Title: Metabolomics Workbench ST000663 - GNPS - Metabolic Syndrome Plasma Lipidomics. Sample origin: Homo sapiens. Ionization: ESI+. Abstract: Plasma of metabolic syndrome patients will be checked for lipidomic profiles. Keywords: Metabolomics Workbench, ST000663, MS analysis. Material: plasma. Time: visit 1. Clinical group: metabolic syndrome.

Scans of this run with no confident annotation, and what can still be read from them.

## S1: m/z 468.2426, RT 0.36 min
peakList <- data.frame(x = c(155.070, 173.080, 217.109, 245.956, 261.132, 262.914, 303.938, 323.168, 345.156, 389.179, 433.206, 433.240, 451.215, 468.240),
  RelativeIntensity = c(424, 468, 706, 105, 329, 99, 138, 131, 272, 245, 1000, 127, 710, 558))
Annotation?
Mass differences fit NH3 to 451.215, H2O + NH3 to 433.206.

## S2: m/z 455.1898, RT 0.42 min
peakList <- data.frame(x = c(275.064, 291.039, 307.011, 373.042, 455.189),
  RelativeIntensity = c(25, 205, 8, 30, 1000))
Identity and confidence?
Composition C20H32NaO10+; not identified further. This ion alone may not settle the call.

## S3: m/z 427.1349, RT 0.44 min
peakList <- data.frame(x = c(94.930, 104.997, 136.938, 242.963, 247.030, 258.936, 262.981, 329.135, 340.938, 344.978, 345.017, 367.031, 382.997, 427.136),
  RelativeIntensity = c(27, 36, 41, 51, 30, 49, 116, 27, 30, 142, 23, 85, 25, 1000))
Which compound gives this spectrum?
Ion formula probably C21H24NaO8+.

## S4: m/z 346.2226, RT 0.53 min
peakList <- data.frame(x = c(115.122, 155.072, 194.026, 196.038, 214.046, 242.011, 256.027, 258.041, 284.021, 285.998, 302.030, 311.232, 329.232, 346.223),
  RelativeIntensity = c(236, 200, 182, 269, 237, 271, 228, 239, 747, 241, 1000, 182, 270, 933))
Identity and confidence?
Unassigned.

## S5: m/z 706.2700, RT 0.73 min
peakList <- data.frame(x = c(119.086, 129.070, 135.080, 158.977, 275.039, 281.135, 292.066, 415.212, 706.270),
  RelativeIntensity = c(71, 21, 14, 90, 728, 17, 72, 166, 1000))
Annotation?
Low-mass fragments fit 119.086 C9H11+. Candidate ion formulas, none certain: C34H44NO15+, score 0.33.

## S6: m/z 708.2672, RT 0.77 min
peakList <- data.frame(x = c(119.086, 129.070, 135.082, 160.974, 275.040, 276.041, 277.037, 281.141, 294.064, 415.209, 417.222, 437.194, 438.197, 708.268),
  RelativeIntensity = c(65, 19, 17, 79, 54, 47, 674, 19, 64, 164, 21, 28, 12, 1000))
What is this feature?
Low-mass fragments fit 119.086 C9H11+. Candidate ion formulas, none certain: C34H46NO13S+, score 0.19.

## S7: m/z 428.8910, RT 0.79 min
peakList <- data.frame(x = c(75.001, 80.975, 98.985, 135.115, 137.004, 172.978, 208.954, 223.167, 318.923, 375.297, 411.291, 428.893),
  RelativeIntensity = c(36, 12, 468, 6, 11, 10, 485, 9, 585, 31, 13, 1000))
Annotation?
Ion C9H16Cl6O4P+, likely [M+H]+ of C9H15Cl6O4P; structure open.

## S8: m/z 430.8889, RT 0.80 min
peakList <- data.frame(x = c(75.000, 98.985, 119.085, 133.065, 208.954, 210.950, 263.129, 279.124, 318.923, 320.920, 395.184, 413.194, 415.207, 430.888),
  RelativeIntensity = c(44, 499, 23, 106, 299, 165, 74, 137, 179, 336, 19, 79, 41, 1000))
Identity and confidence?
Likely inorganic or metal-containing ion. Estimated probability 0.80.

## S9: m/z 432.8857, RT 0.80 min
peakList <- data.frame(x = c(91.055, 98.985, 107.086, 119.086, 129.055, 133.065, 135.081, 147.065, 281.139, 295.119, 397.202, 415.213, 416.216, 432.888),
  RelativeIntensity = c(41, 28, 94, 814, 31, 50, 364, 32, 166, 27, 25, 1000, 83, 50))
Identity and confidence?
Low-mass fragments fit 119.086 C9H11+, 107.086 C8H11+.

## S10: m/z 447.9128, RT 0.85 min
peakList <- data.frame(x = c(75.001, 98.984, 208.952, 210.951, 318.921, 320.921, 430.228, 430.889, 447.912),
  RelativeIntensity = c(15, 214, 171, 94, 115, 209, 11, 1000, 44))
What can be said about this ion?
Likely inorganic or metal-containing ion. Estimated probability 0.80.

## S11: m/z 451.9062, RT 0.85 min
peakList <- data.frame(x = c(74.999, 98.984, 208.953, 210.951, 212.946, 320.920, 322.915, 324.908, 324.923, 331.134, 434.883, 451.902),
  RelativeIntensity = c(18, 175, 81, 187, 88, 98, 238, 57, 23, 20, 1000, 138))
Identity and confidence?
Likely inorganic or metal-containing ion. Estimated probability 0.80.

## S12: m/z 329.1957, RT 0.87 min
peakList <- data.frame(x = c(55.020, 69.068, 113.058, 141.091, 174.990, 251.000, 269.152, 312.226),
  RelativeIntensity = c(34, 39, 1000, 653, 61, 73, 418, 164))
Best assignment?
Composition C17H29O6+; not identified further. This ion alone may not settle the call.

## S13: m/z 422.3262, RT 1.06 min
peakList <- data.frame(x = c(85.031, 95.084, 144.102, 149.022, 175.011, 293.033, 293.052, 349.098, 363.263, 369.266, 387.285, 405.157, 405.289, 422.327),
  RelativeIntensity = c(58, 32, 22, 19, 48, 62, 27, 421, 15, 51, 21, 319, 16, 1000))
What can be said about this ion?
Ion formula probably C25H44NO4+. This spectrum alone may not be enough to confirm it.

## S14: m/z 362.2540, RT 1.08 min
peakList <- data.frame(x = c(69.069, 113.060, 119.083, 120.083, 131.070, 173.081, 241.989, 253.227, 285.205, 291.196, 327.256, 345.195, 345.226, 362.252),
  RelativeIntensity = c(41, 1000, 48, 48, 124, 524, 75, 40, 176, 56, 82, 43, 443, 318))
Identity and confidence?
Candidate ion formulas, none certain: C18H36NO6+, score 0.85. The first would be C18H32O6 as [M+NH4]+. Under C18H36NO6+: peaks explained: 345.226 C18H33O6+, 291.196 C18H27O3+, 285.205 C16H29O4+, 173.081 C8H13O4+, 131.070 C6H11O3+, 113.060 C6H9O2+, 69.069 C5H9+.

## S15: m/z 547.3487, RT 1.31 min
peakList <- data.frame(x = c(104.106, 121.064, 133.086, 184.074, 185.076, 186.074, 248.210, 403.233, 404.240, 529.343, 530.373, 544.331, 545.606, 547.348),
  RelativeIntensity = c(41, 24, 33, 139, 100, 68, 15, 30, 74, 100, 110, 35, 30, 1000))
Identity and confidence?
Mass differences fit H2O to 529.343. Low-mass fragments fit 104.106 C5H14NO+. Commonly read as 104.106 (choline), though other structures fit.

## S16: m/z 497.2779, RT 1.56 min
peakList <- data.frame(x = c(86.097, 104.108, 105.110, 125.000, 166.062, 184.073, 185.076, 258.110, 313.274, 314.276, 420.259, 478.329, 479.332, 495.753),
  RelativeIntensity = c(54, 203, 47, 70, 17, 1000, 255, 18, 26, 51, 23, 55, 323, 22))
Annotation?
Low-mass fragments fit 104.108 C5H14NO+, 86.097 C5H12N+. Commonly read as 104.108 (choline), though other structures fit.

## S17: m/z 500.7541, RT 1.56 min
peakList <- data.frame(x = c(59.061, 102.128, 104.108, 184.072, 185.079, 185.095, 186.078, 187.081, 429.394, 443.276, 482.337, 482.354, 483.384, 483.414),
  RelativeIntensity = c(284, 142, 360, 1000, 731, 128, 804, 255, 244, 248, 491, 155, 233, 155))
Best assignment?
Low-mass fragments fit 104.108 C5H14NO+, 102.128 C6H16N+, 59.061 C2H7N2+. Commonly read as 104.108 (choline), though other structures fit.

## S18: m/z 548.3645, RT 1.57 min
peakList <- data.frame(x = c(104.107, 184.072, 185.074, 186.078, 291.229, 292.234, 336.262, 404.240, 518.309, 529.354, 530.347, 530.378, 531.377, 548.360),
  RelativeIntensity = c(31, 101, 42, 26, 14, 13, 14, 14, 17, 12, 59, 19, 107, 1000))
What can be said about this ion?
Low-mass fragments fit 104.107 C5H14NO+. Commonly read as 104.107 (choline), though other structures fit.

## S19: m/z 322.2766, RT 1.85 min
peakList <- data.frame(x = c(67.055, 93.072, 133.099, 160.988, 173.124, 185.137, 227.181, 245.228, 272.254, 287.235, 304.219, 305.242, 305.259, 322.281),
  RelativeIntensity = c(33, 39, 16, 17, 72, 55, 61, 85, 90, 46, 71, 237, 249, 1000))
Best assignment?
Low-mass fragments fit 67.055 C5H7+.

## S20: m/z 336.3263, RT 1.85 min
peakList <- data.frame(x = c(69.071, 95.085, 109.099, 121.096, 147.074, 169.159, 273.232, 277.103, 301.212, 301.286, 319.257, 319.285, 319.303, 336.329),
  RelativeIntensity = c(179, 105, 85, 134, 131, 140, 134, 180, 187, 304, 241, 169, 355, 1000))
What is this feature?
Ion formula probably C22H42NO+.

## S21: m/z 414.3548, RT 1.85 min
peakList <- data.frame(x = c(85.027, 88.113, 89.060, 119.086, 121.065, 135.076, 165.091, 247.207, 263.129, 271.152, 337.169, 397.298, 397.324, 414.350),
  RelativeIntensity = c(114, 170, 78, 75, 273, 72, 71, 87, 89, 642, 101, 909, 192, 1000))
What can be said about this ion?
Low-mass fragments fit 119.086 C9H11+, 89.060 C4H9O2+, 88.113 C5H14N+.

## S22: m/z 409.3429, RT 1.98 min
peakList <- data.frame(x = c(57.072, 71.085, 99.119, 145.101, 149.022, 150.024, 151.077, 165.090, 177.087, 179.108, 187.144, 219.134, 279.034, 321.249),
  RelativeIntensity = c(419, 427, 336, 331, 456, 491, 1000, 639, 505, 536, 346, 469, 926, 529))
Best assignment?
Low-mass fragments fit 145.101 C11H13+, 71.085 C5H11+.

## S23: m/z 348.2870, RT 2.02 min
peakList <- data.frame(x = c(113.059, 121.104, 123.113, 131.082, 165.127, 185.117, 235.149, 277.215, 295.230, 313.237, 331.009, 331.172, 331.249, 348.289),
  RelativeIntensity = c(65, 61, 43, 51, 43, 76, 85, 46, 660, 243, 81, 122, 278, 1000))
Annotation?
Ion formula probably C22H38NO2+. A better scan would help confirm this.

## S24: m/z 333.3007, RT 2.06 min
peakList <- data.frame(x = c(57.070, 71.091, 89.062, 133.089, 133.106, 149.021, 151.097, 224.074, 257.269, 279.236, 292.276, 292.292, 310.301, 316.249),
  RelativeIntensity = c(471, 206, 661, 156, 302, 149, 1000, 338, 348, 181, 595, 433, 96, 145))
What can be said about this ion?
Low-mass fragments fit 57.070 C4H9+.

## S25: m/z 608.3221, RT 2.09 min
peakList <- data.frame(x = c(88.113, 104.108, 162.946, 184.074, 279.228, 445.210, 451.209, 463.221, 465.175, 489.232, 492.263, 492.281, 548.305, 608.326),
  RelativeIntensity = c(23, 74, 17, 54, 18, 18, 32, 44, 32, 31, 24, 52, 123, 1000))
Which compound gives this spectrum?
Mass differences fit C2H4O2 to 548.305. Low-mass fragments fit 104.108 C5H14NO+, 88.113 C5H14N+. Commonly read as 104.108 (choline), though other structures fit.

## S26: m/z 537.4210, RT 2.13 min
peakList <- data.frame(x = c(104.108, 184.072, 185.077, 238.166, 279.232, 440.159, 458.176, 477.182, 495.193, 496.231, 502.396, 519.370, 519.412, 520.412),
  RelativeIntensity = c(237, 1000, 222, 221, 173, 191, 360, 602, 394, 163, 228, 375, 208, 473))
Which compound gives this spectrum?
Mass differences fit H2O to 519.412. Low-mass fragments fit 104.108 C5H14NO+. Commonly read as 104.108 (choline), though other structures fit.

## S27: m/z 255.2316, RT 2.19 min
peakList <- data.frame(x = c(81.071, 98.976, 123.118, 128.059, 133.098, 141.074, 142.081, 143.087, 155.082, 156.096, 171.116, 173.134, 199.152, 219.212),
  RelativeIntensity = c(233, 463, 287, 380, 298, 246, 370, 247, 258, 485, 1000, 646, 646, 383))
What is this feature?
Ion formula probably C16H31O2+.

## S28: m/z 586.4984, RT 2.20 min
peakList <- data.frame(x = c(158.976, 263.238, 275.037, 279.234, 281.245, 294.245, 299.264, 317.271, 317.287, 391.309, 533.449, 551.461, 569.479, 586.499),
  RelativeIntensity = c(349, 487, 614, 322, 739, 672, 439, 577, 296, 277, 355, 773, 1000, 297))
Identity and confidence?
Ion formula probably C34H68NO6+. A better scan would help confirm this.

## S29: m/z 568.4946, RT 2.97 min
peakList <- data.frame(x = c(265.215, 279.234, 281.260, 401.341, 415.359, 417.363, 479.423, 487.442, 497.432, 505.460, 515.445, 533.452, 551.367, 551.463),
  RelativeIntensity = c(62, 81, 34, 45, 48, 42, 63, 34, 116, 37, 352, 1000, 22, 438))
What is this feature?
Ion formula probably C34H66NO5+.
